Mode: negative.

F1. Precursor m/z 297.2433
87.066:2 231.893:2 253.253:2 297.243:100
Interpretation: Likely formula C18H34O3 ([M-H]-, ion C18H33O3-). Retention 3.6 min. Energy setting: 30.

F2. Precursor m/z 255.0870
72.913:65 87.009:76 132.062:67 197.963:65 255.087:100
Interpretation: Ion formula probably C12H15O6-. The spectrum may be mixed. Retention 3.6 min. Energy setting: 30.

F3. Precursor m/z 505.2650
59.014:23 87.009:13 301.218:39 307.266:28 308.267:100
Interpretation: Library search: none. No confident formula. Retention 3.6 min. Energy setting: 30.

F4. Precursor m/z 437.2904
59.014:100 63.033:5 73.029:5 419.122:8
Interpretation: Ion formula probably C25H41O6-. This scan alone may not settle the call. Retention 3.6 min. Energy setting: 30.
Peak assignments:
- 73.029 = C3H5O2-
- 59.014 = C2H3O2-

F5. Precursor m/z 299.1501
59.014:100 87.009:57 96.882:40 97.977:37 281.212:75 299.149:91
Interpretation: Ion formula probably C15H23O6-. Another ion of the same compound would help confirm this. Retention 3.6 min. Energy setting: 30.
Peak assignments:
- 299.149 = precursor
- 87.009 = C3H3O3-
- 59.014 = C2H3O2-

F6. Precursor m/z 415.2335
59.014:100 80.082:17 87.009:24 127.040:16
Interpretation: Ion formula probably C21H35O8-. The spectrum may be mixed. Retention 3.6 min. Energy setting: 30.
Peak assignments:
- 127.040 = C6H7O3-
- 87.009 = C3H3O3-
- 59.014 = C2H3O2-
Chance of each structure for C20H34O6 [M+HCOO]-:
- Platenolide II, CCC1CC(C)C(O)C=CC=CCC(C)OC(=O)CC(O)C(OC)C1O, p=0.26
- other, p=0.74

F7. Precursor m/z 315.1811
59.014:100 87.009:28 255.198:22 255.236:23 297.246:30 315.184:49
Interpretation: Ion formula probably C16H27O6-. The spectrum may be mixed. Retention 3.6 min. Energy setting: 30.
Peak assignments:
- 315.184 = precursor
- 87.009 = C3H3O3-
- 59.014 = C2H3O2-

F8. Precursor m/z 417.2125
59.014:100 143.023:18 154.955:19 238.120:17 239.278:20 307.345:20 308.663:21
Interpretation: The ion is C20H33O9-. This scan alone may not settle the call. Retention 3.6 min. Energy setting: 30.
Peak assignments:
- 238.120 = C13H18O4-•
- 59.014 = C2H3O2-

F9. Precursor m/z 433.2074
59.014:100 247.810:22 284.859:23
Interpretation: Ion formula probably C20H33O10-. This scan alone may not settle the call. The spectrum may be mixed. Retention 3.6 min. Energy setting: 30.
Peak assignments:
- 59.014 = C2H3O2-

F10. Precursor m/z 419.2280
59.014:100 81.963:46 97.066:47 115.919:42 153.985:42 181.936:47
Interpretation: Ion formula probably C20H35O9-. This scan alone may not settle the call. Much of the strong signal is not assigned to this ion. Retention 3.6 min. Energy setting: 30.

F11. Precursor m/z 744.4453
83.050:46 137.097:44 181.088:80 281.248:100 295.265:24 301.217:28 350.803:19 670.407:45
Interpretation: Ion formula probably C38H67NO11P-. Retention 3.6 min. Energy setting: 30.
Peak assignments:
- 670.407 = C35H61NO9P- (C3H6O2 lost)
- 301.217 = C20H29O2-
- 281.248 = C18H33O2-
- 181.088 = C10H13O3-
- 137.097 = C9H13O-
- 83.050 = C5H7O-

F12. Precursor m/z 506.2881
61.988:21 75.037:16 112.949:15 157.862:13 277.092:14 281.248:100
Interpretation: The ion is C24H45NO8P-. Class: Glycerophospholipids. This scan alone may not settle the call. Retention 3.6 min. Energy setting: 30.
Peak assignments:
- 281.248 = C18H33O2-

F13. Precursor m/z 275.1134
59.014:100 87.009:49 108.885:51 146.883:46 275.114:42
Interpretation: Ion formula probably C12H19O7-. The spectrum may be mixed. Retention 3.6 min. Energy setting: 30.
Peak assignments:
- 275.114 = precursor
- 87.009 = C3H3O3- (C9H16O4 lost)
- 59.014 = C2H3O2-

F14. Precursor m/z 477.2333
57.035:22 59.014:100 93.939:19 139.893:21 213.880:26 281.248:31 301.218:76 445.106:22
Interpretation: Ion formula probably C22H37O11-. Retention 3.6 min. Energy setting: 30.

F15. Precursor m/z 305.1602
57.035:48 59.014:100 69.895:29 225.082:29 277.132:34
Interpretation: Ion formula probably C14H25O7-. Retention 3.6 min. Energy setting: 30.
Peak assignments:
- 59.014 = C2H3O2-
- 57.035 = C3H5O-

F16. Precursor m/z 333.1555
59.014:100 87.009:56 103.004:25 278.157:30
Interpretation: Ion formula probably C15H25O8-. This scan alone may not settle the call. Retention 3.6 min. Energy setting: 30.
Peak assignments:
- 103.004 = C3H3O4-
- 87.009 = C3H3O3-
- 59.014 = C2H3O2-

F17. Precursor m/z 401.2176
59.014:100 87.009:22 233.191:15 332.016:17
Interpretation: Likely formula C20H34O8 ([M-H]-, ion C20H33O8-). The spectrum may be mixed. Retention 3.6 min. Energy setting: 30.
Peak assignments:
- 233.191 = C16H25O- (C4H8O7 lost)
- 87.009 = C3H3O3-
- 59.014 = C2H3O2-

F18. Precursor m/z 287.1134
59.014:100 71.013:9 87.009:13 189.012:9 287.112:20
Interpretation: Likely formula C13H20O7 ([M-H]-, ion C13H19O7-). Retention 3.6 min. Energy setting: 30.
Peak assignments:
- 287.112 = precursor
- 87.009 = C3H3O3-
- 71.013 = C3H3O2-
- 59.014 = C2H3O2-

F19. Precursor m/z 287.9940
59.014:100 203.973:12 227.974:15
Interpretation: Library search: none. Tentative formulas, best first: C8H8N3O5P2- 0.62. If right, neutral C8H9N3O5P2, [M-H]-. Assuming C8H8N3O5P2-: fragment formulas: 227.974 C6H4N3O3P2-, 203.973 C4H4N3O3P2-, 59.014 C2H3O2-. Mass differences fit C2H4O2 to 227.974. Retention 3.6 min. Energy setting: 30.

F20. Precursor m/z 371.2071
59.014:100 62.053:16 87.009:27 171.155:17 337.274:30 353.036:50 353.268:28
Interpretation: Ion formula probably C19H31O7-. This scan alone may not settle the call. Much of the strong signal is not assigned to this ion. The spectrum may be mixed. Retention 3.6 min. Energy setting: 30.

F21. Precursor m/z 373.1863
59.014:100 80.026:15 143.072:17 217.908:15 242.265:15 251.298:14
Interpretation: Ion formula probably C18H29O8-. Retention 3.6 min. Energy setting: 30.
Peak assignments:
- 143.072 = C7H11O3-
- 80.026 = C5H4O-•
- 59.014 = C2H3O2-

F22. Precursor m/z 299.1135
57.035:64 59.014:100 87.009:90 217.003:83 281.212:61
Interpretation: The ion is C14H19O7-. This scan alone may not settle the call. The spectrum may be mixed. Retention 3.6 min. Energy setting: 30.
Peak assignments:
- 87.009 = C3H3O3-
- 59.014 = C2H3O2-
- 57.035 = C3H5O-

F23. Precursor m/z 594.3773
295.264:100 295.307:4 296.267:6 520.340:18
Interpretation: Tentatively the lipid LPC 19:1 (C27H54NO7P, [M+CH3COO]-). Retention 3.6 min. Energy setting: 30.
Peak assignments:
- 520.340 = C26H51NO7P- (C3H6O2 lost)
- 295.264 = C19H35O2-

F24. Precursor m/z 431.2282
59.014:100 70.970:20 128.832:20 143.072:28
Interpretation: Ion formula probably C21H35O9-. This scan alone may not settle the call. Retention 3.6 min. Energy setting: 30.
Peak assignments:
- 143.072 = C7H11O3-
- 59.014 = C2H3O2-

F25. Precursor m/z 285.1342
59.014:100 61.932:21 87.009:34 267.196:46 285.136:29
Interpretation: Ion formula probably C14H21O6-. The spectrum may be mixed. Retention 3.6 min. Energy setting: 30.
Peak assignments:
- 285.136 = precursor
- 87.009 = C3H3O3- (C11H18O3 lost)
- 59.014 = C2H3O2-

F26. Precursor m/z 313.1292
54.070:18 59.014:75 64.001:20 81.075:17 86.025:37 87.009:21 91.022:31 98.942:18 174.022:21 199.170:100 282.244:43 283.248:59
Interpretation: Ion formula probably C15H21O7-. This scan alone may not settle the call. Much of the strong signal is not assigned to this ion. The spectrum may be mixed. Retention 3.6 min. Energy setting: 30.

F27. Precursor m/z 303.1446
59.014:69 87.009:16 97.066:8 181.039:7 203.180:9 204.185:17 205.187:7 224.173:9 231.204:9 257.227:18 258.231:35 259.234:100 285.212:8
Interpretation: Ion formula probably C14H23O7-. This scan alone may not settle the call. The spectrum may be mixed. Retention 3.6 min. Energy setting: 30.

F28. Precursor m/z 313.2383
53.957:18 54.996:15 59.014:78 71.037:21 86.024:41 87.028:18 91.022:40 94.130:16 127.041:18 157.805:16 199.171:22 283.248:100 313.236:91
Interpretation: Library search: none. No confident formula. The spectrum may be mixed. Retention 3.6 min. Energy setting: 30.

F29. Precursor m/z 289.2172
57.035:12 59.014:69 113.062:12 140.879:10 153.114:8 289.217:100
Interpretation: The ion is C19H29O2-. This scan alone may not settle the call. The spectrum may be mixed. Retention 3.6 min. Energy setting: 30.
Peak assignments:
- 289.217 = precursor
- 113.062 = C6H9O2- (C13H20 lost)
- 59.014 = C2H3O2-
- 57.035 = C3H5O-

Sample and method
Sample origin: Caenorhabditis elegans
MS platform: Thermo Orbitrap ID-X Tribrid
Preparation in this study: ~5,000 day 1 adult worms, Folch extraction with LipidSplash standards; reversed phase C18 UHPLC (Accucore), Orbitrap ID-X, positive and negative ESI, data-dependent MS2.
Method: negative mode lipidomics, C18
Medium: NGM plates with OP50, 51 mM NaCl
Genotype: wild type
Time: day 1 adult
Material: whole worms (day 1 adults)
Project: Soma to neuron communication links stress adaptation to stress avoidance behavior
